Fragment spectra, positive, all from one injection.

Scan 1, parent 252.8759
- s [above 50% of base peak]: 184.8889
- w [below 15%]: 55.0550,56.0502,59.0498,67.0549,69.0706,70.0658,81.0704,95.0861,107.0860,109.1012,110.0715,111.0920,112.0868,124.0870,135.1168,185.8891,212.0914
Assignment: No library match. No confident formula. It comes off at 5.5 min.

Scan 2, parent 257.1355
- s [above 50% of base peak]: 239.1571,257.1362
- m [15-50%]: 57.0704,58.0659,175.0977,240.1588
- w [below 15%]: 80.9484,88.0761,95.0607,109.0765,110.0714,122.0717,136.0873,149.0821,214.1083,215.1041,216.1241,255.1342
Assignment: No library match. No confident formula. Small ions: 149.0821 C7H9N4+, 122.0717 C6H8N3+, 110.0714 C5H8N3+, 88.0761 C4H10NO+. It comes off at 5.5 min.

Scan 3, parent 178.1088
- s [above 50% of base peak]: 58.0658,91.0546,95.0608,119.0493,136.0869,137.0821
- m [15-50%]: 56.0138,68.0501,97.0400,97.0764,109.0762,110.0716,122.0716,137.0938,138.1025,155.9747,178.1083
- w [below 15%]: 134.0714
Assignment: The ion is C8H12N5+. It comes off at 5.5 min.
Peaks:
- 58.0658 = C3H8N+
- 68.0501 = C4H6N+
- 95.0608 = C5H7N2+ (loss of C3H5N3)
- 97.0764 = C5H9N2+ (loss of C3H3N3)
- 109.0762 = C6H9N2+ (loss of C2H3N3)
- 110.0716 = C5H8N3+ (loss of C3H4N2)
- 122.0716 = C6H8N3+ (loss of C2H4N2)
- 134.0714 = C7H8N3+ (loss of CH4N2)
- 136.0869 = C7H10N3+ (loss of CH2N2)
- 137.0821 = C6H9N4+ (loss of C2H3N)
- 137.0938 = C7H11N3+•
- 138.1025 = C7H12N3+ (loss of CN2)
- 178.1083 = C8H12N5+ (precursor)

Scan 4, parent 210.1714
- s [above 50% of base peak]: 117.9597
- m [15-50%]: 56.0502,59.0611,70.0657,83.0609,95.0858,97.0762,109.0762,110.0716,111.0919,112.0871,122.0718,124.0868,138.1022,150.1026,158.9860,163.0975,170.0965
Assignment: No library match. No confident formula. Small ions: 150.1026 C8H12N3+, 138.1022 C7H12N3+, 124.0868 C6H10N3+, 112.0871 C5H10N3+, 111.0919 C6H11N2+, 110.0716 C5H8N3+, 109.0762 C6H9N2+, 97.0762 C5H9N2+. It comes off at 5.5 min.

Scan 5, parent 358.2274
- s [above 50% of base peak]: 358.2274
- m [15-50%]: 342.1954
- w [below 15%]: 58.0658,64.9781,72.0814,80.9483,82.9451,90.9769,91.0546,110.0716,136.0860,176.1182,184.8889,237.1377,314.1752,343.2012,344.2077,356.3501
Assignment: C24H28N3+; most likely C24H28N3 as [M]+. No structure assigned. It comes off at 5.6 min.

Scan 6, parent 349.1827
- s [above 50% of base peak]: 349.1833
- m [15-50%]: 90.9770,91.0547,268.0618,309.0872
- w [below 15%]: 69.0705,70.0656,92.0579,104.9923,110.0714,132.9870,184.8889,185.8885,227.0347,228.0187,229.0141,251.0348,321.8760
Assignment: Best ion formula, uncertain: C14H30NaO8+. This ion alone may not settle the call. It comes off at 5.6 min.

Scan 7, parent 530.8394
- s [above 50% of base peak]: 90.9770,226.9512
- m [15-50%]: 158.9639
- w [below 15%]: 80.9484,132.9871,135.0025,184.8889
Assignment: Reads as salt cluster ion (C5H9O12Cl2Na7K+). It comes off at 5.6 min.

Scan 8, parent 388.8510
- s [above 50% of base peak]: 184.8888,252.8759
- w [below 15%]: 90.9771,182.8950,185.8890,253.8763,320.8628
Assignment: Likely inorganic or metal-containing ion. It comes off at 5.6 min.

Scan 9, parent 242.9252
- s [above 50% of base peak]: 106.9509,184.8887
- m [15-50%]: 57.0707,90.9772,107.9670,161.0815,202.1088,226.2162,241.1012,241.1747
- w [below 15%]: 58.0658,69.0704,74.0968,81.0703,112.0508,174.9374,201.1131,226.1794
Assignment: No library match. No confident formula. It comes off at 5.6 min.

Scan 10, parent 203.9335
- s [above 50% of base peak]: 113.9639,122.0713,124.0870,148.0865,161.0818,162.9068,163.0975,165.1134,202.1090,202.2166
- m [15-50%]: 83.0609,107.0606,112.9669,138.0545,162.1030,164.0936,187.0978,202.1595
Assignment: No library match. No confident formula. It comes off at 5.6 min.

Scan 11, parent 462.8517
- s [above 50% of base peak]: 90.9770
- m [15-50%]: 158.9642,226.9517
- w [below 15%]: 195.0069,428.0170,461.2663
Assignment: Reads as salt cluster ion (C4H8O10Cl2Na6K+). It comes off at 5.6 min.

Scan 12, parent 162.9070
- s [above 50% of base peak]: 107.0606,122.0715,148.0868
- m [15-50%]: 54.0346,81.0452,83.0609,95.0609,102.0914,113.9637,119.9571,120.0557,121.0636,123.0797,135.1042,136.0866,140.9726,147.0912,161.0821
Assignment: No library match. No confident formula. It comes off at 5.6 min.

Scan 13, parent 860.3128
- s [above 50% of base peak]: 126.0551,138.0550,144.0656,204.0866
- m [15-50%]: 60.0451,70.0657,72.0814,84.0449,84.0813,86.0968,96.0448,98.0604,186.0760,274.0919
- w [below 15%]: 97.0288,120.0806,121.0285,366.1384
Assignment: [M+H-H2O]+ of C33H55N3O24; a weak lead is CC(=O)NC1C(OCC2OC(O)C(NC(C)=O)C(OC3OC(COC4(C(=O)O)CC(O)C(NC(C)=O)C(C(O)C(O)CO)O4)C(O)C(O)C3O)C2O)OC(CO)C(O)C1O or something close to it. Class: Organooxygen compounds. It comes off at 5.7 min.
Peaks:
- 60.0451 = C2H6NO+
- 70.0657 = C4H8N+
- 72.0814 = C4H10N+
- 84.0449 = C4H6NO+
- 84.0813 = C5H10N+
- 86.0968 = C5H12N+
- 96.0448 = C5H6NO+
- 97.0288 = C5H5O2+
- 98.0604 = C5H8NO+
- 120.0806 = C8H10N+
- 121.0285 = C7H5O2+
- 126.0551 = C6H8NO2+
- 138.0550 = C7H8NO2+
- 144.0656 = C6H10NO3+
- 186.0760 = C8H12NO4+
- 204.0866 = C8H14NO5+
- 274.0919 = C11H16NO7+

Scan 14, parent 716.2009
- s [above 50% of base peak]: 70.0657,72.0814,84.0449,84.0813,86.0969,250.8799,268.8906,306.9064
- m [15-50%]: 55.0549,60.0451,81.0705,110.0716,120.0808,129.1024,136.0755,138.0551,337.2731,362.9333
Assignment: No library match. No confident formula. Small ions: 138.0551 C7H8NO2+, 136.0755 C8H10NO+, 129.1024 C6H13N2O+, 120.0808 C8H10N+, 110.0716 C5H8N3+, 86.0969 C5H12N+, 84.0449 C4H6NO+. It comes off at 5.8 min.

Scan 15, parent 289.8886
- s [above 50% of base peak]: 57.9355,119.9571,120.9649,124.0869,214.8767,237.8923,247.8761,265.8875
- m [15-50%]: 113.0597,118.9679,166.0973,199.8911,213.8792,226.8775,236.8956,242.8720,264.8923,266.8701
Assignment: Likely inorganic or metal-containing ion. It comes off at 5.8 min.

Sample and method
Organism or sample type: Mus musculus
Instrument: Q Exactive
Study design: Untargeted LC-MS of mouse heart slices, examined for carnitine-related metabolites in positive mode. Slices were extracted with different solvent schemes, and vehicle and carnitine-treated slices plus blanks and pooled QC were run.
Sample: run type: standard; method: C8 column, positive mode, Q Exactive
Title: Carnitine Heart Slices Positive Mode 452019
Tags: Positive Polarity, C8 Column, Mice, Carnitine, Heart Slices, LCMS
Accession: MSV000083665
